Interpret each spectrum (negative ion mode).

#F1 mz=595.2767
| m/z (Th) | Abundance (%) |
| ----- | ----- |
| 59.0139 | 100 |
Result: Best ion formula, uncertain: C30H43O12-. Collision energy 27.5.

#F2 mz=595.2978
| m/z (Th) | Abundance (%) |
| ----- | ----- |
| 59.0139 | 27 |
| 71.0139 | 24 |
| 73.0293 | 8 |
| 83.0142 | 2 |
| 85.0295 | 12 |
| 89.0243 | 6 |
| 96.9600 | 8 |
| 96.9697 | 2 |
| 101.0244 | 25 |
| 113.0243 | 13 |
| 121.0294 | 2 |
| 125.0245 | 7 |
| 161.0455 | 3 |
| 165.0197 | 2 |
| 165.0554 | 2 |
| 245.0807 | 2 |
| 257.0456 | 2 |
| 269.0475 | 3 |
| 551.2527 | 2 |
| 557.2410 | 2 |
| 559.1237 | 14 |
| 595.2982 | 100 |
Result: Ion C27H47O14-, likely [M-H]- of C27H48O14; structure open. Collision energy 27.5.

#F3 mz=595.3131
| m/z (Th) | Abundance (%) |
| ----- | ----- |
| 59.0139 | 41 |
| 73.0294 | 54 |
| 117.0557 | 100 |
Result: Best ion formula, uncertain: C31H47O11-. Collision energy 27.5.

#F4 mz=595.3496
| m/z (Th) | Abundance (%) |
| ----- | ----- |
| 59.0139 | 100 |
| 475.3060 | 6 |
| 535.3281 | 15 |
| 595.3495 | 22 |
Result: Neutral losses: C2H4O2 to 535.3281. Best ion formula, uncertain: C32H51O10-. Collision energy 27.5.

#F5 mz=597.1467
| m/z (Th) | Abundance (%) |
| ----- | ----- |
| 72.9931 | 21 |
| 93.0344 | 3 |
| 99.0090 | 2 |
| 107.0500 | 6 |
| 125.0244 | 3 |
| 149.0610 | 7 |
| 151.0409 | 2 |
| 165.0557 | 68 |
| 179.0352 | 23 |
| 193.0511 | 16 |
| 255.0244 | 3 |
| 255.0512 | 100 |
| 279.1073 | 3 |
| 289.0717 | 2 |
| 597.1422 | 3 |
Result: Best ion formula, uncertain: C26H29O16-. Collision energy 27.5.

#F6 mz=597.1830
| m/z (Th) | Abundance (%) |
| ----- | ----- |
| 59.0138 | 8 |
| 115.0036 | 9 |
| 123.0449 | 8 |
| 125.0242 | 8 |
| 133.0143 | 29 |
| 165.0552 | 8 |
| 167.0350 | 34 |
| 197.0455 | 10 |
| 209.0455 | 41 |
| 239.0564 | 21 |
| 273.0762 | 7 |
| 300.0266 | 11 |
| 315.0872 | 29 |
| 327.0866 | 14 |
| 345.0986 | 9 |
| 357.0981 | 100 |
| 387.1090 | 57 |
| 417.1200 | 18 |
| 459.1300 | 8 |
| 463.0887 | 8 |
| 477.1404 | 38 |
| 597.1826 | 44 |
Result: Neutral losses: C6H12O6 to 417.1200. Tentatively Phloretin + C-Hex, C-Hex, O=C(CCc1ccc(O)cc1)c1c(O)c(C2OC(CO)C(O)C(O)C2O)c(O)c(C2OC(CO)C(O)C(O)C2O)c1O (C27H34O15, [M-H]-). Collision energy 27.5.
Structure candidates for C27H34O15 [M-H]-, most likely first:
- Phloretin + C-Hex, C-Hex, O=C(CCc1ccc(O)cc1)c1c(O)c(C2OC(CO)C(O)C(O)C2O)c(O)c(C2OC(CO)C(O)C(O)C2O)c1O: 52%
- not listed: 48%

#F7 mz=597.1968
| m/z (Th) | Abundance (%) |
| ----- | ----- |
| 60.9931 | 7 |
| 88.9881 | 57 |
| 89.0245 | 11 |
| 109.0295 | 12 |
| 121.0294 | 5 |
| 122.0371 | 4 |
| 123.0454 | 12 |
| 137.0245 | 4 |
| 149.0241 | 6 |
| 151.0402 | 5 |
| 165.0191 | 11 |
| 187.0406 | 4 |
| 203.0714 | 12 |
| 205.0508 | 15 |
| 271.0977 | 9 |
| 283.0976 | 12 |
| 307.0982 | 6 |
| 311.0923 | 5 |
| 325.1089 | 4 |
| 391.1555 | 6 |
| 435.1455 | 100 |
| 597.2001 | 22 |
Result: Neutral losses: C6H10O5 to 435.1455. Low-mass fragments fit 165.0191 C8H5O4-, 149.0241 C8H5O3-, 123.0454 C7H7O2-, 109.0295 C6H5O2-, 89.0245 C3H5O3-. Tentative formulas, best first: C31H33O12- (score 0.33, explains 100%). Collision energy 27.5.

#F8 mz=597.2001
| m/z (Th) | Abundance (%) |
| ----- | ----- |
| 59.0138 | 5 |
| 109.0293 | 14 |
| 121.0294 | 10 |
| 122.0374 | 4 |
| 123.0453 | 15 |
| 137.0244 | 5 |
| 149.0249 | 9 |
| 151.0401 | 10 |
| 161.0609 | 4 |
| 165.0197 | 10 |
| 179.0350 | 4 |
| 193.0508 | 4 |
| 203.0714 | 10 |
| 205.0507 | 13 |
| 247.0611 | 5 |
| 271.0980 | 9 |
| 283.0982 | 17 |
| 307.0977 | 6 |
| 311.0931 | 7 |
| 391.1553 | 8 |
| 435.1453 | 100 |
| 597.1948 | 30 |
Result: Low-mass fragments fit 123.0453 C7H7O2-, 109.0293 C6H5O2-, 59.0138 C2H3O2-. Collision energy 27.5.

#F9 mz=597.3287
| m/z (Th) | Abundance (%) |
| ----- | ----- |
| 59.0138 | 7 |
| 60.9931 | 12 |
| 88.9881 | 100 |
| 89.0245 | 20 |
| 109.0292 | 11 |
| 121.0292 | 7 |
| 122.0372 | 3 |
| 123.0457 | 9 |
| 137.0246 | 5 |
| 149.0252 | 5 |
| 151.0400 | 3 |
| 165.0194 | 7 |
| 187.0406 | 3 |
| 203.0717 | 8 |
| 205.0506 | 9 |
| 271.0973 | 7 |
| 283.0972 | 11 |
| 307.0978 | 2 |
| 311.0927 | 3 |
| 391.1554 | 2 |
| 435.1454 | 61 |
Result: Low-mass fragments fit 123.0457 C7H7O2-, 121.0292 C7H5O2-, 109.0292 C6H5O2-, 89.0245 C3H5O3-, 59.0138 C2H3O2-. Often a marker: 89.0245 (lactate); isomers are possible. Collision energy 27.5.

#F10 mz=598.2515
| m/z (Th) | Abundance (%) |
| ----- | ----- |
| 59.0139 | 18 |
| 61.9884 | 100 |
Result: Low-mass fragments fit 59.0139 C2H3O2-. Tentative formulas, best first: C28H40NO13- (score 0.35, explains 69%). Collision energy 27.5.

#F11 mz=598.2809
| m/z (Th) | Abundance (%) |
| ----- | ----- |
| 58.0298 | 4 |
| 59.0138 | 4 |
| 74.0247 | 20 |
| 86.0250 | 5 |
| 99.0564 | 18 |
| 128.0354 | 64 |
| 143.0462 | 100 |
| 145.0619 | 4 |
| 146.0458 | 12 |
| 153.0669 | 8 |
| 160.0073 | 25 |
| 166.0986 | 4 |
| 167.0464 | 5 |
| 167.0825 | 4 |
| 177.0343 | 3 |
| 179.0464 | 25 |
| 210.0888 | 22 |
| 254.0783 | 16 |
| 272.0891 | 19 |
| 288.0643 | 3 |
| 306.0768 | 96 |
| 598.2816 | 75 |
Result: Ion C28H44N3O9S-, likely [M-H]- of C28H45N3O9S; structure open. Likely class: Carboxylic acids and derivatives. Collision energy 27.5.

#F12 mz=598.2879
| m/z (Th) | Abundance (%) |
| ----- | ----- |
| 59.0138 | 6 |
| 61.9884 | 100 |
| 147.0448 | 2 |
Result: Low-mass fragments fit 59.0138 C2H3O2-. Tentative formulas, best first: C29H44NO12- (score 0.44, explains 82%). Collision energy 27.5.

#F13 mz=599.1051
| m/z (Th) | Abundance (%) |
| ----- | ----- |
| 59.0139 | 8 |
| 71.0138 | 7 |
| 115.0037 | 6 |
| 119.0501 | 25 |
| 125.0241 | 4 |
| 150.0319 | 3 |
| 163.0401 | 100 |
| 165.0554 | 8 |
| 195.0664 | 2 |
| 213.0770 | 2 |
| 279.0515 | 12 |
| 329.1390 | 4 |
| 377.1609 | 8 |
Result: Best ion formula, uncertain: C28H23O15-. Collision energy 27.5.

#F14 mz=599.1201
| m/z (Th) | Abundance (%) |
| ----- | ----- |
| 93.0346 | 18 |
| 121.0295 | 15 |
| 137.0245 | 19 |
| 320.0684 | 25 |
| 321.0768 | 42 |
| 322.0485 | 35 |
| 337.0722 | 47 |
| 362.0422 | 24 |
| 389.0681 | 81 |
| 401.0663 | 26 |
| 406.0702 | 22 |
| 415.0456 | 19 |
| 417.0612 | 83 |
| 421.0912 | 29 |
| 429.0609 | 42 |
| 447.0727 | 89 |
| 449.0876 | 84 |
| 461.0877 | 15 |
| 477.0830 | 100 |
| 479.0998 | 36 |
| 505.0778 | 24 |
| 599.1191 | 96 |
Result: Best ion formula, uncertain: C32H23O12-. Collision energy 27.5.

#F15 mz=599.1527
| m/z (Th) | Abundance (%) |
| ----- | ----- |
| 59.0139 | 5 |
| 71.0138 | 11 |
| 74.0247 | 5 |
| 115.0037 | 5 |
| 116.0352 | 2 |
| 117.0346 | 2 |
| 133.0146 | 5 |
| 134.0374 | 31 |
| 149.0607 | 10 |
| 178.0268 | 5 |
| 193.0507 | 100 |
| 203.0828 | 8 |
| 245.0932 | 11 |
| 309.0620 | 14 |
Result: Low-mass fragments fit 115.0037 C4H3O4-, 74.0247 C2H4NO2-, 71.0138 C3H3O2-. Tentative formulas, best first: C28H27N2O13- (score 0.24, explains 100%). Collision energy 27.5.

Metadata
Study organism: Taxus wallichiana var. chinensis
MS platform: Q Exactive
Data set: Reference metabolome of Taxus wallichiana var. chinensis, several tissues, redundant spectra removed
